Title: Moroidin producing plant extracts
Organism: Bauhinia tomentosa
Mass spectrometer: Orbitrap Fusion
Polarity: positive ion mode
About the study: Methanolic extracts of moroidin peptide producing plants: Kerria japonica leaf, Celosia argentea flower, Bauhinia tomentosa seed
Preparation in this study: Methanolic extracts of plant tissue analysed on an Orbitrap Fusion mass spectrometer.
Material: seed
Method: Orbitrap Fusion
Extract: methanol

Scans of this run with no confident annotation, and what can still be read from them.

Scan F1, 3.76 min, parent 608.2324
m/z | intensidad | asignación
144.9635 | 2 | 
339.3487 | 4 | 
339.3826 | 5 | 
347.0951 | 4 | 
379.8916 | 3 | 
507.2220 | 11 | C25H32N4NaO6+
527.6284 | 3 | 
535.2179 | 40 | 
580.2356 | 4 | 
608.2333 | 100 | C28H35N5NaO9+ precursor
Assignment: Best ion formula, uncertain: C28H35N5NaO9+.

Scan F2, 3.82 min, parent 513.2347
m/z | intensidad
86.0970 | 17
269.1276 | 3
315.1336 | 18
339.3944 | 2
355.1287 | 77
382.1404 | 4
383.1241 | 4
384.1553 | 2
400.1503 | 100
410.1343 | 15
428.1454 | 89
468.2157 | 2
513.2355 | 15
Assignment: Ranked ion formulas (unconfirmed): C26H33N4O7+, score 0.80. Top candidate: [M+H]+ of C26H32N4O7. Assuming C26H33N4O7+: main product ions: 428.1454 C21H22N3O7+, 410.1343 C21H20N3O6+, 400.1503 C20H22N3O6+, 383.1241 C20H19N2O6+, 382.1404 C20H20N3O5+, 355.1287 C19H19N2O5+, 315.1336 C17H19N2O4+, 86.0970 C5H12N+. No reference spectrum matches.

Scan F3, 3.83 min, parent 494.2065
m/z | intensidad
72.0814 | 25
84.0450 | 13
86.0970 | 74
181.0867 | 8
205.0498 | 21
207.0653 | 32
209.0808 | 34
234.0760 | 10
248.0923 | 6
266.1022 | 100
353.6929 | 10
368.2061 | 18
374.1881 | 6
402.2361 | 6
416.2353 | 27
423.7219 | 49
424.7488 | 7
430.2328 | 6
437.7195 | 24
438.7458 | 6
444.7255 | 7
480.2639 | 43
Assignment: Fragments with one fitting formula: 86.0970 C5H12N+, 84.0450 C4H6NO+. No formula scored well. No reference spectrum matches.

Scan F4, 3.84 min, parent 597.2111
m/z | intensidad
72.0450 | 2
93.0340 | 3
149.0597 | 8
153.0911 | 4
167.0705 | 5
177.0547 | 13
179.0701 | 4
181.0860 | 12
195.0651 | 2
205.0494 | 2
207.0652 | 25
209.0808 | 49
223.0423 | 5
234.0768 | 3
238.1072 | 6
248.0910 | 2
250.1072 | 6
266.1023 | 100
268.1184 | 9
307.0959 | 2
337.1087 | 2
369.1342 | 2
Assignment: Fragments with one fitting formula: 167.0705 C9H11O3+. Ranked ion formulas (unconfirmed): C21H38N2NaO16+, score 0.10. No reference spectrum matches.

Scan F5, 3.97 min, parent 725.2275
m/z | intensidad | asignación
71.0497 | 26 | C4H7O+
85.0289 | 38 | C4H5O2+
129.0550 | 11 | C6H9O3+
283.0605 | 35 | C16H11O5+
313.0707 | 100 | C17H13O6+
337.0321 | 7 | 
337.0703 | 61 | C19H13O6+
362.0934 | 6 | 
367.0819 | 44 | C20H15O7+
379.0808 | 41 | C21H15O7+
397.0915 | 63 | C21H17O8+
415.1024 | 74 | C21H19O9+
429.1187 | 21 | C22H21O9+
433.1111 | 12 | 
459.1290 | 54 | C23H23O10+
483.1270 | 24 | 
513.1378 | 39 | 
525.1385 | 7 | 
543.1503 | 28 | C27H27O12+
561.1606 | 65 | C27H29O13+
579.1714 | 64 | C27H31O14+
709.3680 | 5 | 
Assignment: Ion C33H41O18+, likely [M+H]+ of C33H40O18; structure open. Class: Flavonoids.

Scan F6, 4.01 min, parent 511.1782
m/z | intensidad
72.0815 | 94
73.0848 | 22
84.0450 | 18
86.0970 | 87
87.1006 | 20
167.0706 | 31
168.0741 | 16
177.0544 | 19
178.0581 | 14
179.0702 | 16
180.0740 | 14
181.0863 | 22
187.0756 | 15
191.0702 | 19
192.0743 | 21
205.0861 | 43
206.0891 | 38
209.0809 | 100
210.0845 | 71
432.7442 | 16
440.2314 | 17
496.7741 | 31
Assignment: Fragments with one fitting formula: 167.0706 C9H11O3+, 86.0970 C5H12N+, 84.0450 C4H6NO+. No formula scored well. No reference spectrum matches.

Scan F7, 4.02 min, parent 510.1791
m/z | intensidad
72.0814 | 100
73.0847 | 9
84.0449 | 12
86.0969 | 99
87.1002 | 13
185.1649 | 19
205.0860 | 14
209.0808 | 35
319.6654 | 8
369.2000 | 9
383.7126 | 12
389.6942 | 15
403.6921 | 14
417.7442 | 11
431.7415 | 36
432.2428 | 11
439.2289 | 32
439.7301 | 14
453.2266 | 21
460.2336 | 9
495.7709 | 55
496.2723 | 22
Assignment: Fragments with one fitting formula: 86.0969 C5H12N+, 84.0449 C4H6NO+. No formula scored well. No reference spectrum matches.

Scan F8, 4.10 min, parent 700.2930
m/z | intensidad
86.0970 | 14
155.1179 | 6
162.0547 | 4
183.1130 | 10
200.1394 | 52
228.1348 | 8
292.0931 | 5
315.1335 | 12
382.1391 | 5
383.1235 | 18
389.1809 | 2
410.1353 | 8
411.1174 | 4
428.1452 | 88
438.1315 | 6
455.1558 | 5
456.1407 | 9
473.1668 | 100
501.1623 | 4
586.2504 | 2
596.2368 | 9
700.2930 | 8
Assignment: Ranked ion formulas (unconfirmed): C41H39FN5O5+, score 0.58. Top candidate: [M+H]+ of C41H38FN5O5. Assuming C41H39FN5O5+: fragments: 456.1407 C31H19FNO2+, 455.1558 C31H20FN2O+, 410.1353 C30H17FN+, 383.1235 C29H16F+, 382.1391 C20H20N3O5+, 315.1335 C17H19N2O4+, 292.0931 C13H14N3O5+, 200.1394 C9H18N3O2+, 183.1130 C9H15N2O2+, 162.0547 C9H8NO2+, 155.1179 C8H15N2O+, 86.0970 C5H12N+. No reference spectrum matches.

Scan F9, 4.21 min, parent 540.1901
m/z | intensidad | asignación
93.0340 | 5 | C6H5O+
121.0650 | 4 | 
125.0599 | 3 | 
149.0598 | 15 | C9H9O2+
153.0910 | 7 | C9H13O2+
177.0546 | 21 | C10H9O3+
181.0859 | 21 | C10H13O3+
209.0808 | 100 | C11H13O4+
223.0423 | 5 | C11H11O3S+
Assignment: Best ion formula, uncertain: C25H34NO10S+. This ion alone may not settle the call.

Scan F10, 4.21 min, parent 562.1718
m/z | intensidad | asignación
181.0863 | 2 | 
209.0817 | 11 | C11H13O4+
232.0706 | 100 | C11H13NaO4+•
233.0783 | 11 | C11H14NaO4+
250.0801 | 3 | 
411.1432 | 5 | C23H23O7+
441.1559 | 4 | 
562.1714 | 33 | C25H33NNaO10S+ precursor
Assignment: Ion C25H33NNaO10S+, likely [M+Na]+ of C25H33NO10S; structure open.
Chance of each structure for C25H33NO10S [M+Na]+: COc1cc(C(SCC(N)C(=O)O)C(CO)Oc2c(OC)cc(C=CCO)cc2OC)cc(OC)c1O (in silico), p=15%; not listed, p=85%

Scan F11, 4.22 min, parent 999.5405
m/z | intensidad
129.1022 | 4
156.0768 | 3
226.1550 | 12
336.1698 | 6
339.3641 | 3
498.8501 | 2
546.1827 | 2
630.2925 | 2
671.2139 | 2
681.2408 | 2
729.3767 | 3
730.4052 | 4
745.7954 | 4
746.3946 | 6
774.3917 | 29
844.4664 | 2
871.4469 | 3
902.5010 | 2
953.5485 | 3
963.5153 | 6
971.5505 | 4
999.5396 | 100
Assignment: Fragments with one fitting formula: 156.0768 C6H10N3O2+, 129.1022 C6H13N2O+. No formula scored well. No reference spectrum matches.

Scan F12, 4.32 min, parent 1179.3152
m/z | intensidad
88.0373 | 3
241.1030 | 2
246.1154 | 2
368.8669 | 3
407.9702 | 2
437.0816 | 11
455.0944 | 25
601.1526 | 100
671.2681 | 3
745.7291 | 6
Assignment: Best ion formula, uncertain: C54H60NaO28+. Some main peaks are unassigned, so the spectrum may be mixed.

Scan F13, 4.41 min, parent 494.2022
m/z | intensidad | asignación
149.0598 | 3 | 
167.0706 | 2 | 
175.0389 | 7 | C10H7O3+
177.0545 | 6 | C10H9O3+
179.0702 | 2 | 
181.0859 | 9 | C10H13O3+
191.0704 | 5 | C11H11O3+
205.0495 | 25 | C11H9O4+
207.0654 | 42 | C11H11O4+
209.0809 | 28 | C11H13O4+
210.1125 | 3 | 
220.0965 | 3 | 
234.0762 | 15 | C12H12NO4+
235.0833 | 2 | 
238.1074 | 9 | C12H16NO4+
248.0916 | 8 | C13H14NO4+
266.1023 | 100 | C13H16NO5+
268.1172 | 3 | 
385.1276 | 4 | 
Assignment: Best ion formula, uncertain: C24H32NO10+.

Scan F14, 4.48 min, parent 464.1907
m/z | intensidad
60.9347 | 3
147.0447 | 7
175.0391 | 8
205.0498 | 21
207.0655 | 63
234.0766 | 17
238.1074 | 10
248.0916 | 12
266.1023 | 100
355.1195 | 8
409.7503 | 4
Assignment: Ranked ion formulas (unconfirmed): C23H30NO9+, score 0.26. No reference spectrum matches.

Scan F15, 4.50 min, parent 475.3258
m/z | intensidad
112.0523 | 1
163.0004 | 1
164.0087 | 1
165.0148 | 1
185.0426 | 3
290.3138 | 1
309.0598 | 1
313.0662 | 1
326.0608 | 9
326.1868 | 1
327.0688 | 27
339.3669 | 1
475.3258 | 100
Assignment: Best ion formula, uncertain: C24H44N4NaO4+. This ion alone may not settle the call.

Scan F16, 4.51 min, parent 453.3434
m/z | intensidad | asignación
77.9200 | 1 | 
85.0288 | 1 | C4H5O2+
100.1127 | 2 | C6H14N+
107.0495 | 12 | C7H7O+
143.0339 | 16 | C6H7O4+
149.0599 | 10 | C9H9O2+
169.8551 | 1 | 
209.1641 | 4 | C12H21N2O+
210.1494 | 2 | C12H20NO2+
226.1923 | 1 | C12H24N3O+
273.0754 | 3 | 
291.0869 | 3 | 
336.2289 | 2 | C18H30N3O3+
339.3562 | 2 | 
339.3896 | 2 | 
435.3328 | 23 | C24H43N4O3+
453.3437 | 100 | C24H45N4O4+ precursor
Assignment: Best ion formula, uncertain: C24H45N4O4+.
Chance of each structure for C24H44N4O4 [M+H]+: O=C1CCCCCNC(=O)CCCCCNC(=O)CCCCCNC(=O)CCCCCN1, p=30%; O=C1CCCCC(=O)NCCCCCCNC(=O)CCCCC(=O)NCCCCCCN1, p=24%; not listed, p=46%

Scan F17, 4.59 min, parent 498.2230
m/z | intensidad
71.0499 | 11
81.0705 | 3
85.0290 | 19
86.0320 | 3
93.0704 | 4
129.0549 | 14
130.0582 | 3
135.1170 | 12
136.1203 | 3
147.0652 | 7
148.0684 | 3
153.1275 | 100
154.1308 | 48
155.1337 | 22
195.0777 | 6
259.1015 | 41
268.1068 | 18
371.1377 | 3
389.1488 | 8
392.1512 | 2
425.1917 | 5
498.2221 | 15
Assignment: Fragments with one fitting formula: 153.1275 C10H17O+, 147.0652 C6H11O4+, 135.1170 C10H15+, 129.0549 C6H9O3+, 85.0290 C4H5O2+. No formula scored well. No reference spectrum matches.

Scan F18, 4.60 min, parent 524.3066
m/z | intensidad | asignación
54.9571 | 5 | 
71.0504 | 5 | 
84.8975 | 5 | 
85.0291 | 7 | C4H5O2+
100.0212 | 6 | 
129.0543 | 8 | C6H9O3+
135.1163 | 10 | C10H15+
147.0641 | 7 | 
150.8135 | 6 | 
153.1275 | 100 | C10H17O+
162.9155 | 6 | 
219.1019 | 24 | C13H15O3+
314.0067 | 7 | 
325.9103 | 7 | 
500.2120 | 7 | 
524.3043 | 8 | C24H46NO11+ precursor
Assignment: Best ion formula, uncertain: C24H46NO11+.

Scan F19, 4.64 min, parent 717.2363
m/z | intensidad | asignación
55.0740 | 2 | 
62.0070 | 2 | 
66.0054 | 2 | 
85.0728 | 3 | 
97.0893 | 3 | 
102.0590 | 3 | 
109.9327 | 3 | 
117.0239 | 3 | 
168.2170 | 3 | 
185.0420 | 4 | C6H10NaO5+
329.0848 | 27 | C12H18NaO9+
339.3581 | 5 | 
339.3918 | 6 | 
411.1413 | 11 | C21H24NaO7+
456.9507 | 3 | 
573.1941 | 4 | C27H34NaO12+
655.2346 | 30 | C32H40NaO13+
657.2132 | 4 | 
699.2286 | 6 | C33H40NaO15+
717.2361 | 100 | C33H42NaO16+ precursor
Assignment: Best ion formula, uncertain: C33H42NaO16+.

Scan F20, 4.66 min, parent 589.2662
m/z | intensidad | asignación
122.0603 | 2 | 
140.0706 | 24 | C7H10NO2+
148.0757 | 34 | C9H10NO+
243.1127 | 9 | C14H15N2O2+
255.1129 | 6 | C15H15N2O2+
283.1064 | 2 | 
285.1234 | 100 | C16H17N2O3+
287.1391 | 40 | C16H19N2O3+
301.1184 | 51 | C16H17N2O4+
303.1340 | 83 | C16H19N2O4+
339.3643 | 2 | 
339.3997 | 2 | 
448.1846 | 3 | 
Assignment: Ion C32H37N4O7+, likely [M+H]+ of C32H36N4O7; structure open. Class: Tetrapyrroles and derivatives.

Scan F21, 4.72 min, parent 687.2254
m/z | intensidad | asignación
103.9950 | 3 | 
287.3545 | 3 | 
329.0843 | 7 | C12H18NaO9+
355.1046 | 3 | 
355.1732 | 55 | C16H28NaO7+
381.1300 | 4 | C20H22NaO6+
543.1837 | 5 | C26H32NaO11+
577.3457 | 3 | 
625.2272 | 54 | C31H38NaO12+
627.2034 | 5 | C30H36NaO13+
669.2192 | 5 | 
687.2265 | 100 | C32H40NaO15+ precursor
Assignment: Best ion formula, uncertain: C32H40NaO15+.

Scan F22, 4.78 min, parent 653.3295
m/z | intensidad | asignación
72.0815 | 17 | C4H10N+
86.0972 | 11 | C5H12N+
284.1389 | 12 | C16H18N3O2+
377.1586 | 22 | C18H23N3O6+•
383.2087 | 22 | C21H27N4O3+
395.1706 | 19 | 
397.2246 | 38 | C22H29N4O3+
405.1562 | 28 | C22H21N4O4+
406.1403 | 15 | C22H20N3O5+
423.1662 | 91 | C22H23N4O5+
425.2189 | 21 | C23H29N4O4+
441.1773 | 15 | C22H25N4O6+
478.2841 | 11 | 
496.2915 | 30 | 
506.2773 | 12 | C28H36N5O4+
508.2573 | 27 | 
524.2869 | 100 | C28H38N5O5+
536.2508 | 51 | C28H34N5O6+
590.2994 | 13 | C32H40N5O6+
607.3207 | 11 | 
617.3091 | 29 | C33H41N6O6+
635.3192 | 26 | C33H43N6O7+
Assignment: Best ion formula, uncertain: C33H45N6O8+.
